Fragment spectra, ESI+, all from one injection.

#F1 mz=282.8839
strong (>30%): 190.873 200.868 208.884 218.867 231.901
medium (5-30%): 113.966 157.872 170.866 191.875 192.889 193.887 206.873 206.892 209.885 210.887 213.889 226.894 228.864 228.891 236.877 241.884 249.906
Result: Reads as inorganic or metal-containing ion. Confidence 0.80. RT = 986 s

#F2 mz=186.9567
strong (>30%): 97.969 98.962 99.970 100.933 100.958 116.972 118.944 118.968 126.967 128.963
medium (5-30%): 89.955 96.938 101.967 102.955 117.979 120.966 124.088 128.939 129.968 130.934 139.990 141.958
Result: Reads as inorganic or metal-containing ion. Confidence 0.80. RT = 988 s

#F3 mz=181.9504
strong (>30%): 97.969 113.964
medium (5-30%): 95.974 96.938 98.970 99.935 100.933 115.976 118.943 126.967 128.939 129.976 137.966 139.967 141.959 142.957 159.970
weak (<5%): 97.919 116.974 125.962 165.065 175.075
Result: Reads as inorganic or metal-containing ion. Confidence 0.80. RT = 991 s

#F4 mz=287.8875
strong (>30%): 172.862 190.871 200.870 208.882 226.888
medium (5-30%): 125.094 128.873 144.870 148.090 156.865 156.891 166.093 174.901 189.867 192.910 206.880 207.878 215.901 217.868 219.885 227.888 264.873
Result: Reads as inorganic or metal-containing ion. This scan alone may not settle the call. Confidence 0.72. RT = 992 s

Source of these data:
Organism: Homo sapiens
Instrument: maXis
Study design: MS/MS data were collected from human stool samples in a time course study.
Material: stool
Method: maXis instrument, MS/MS
Title: Human Stool Study from Human Stool
Tags: Human, Time Course, Stool
MassIVE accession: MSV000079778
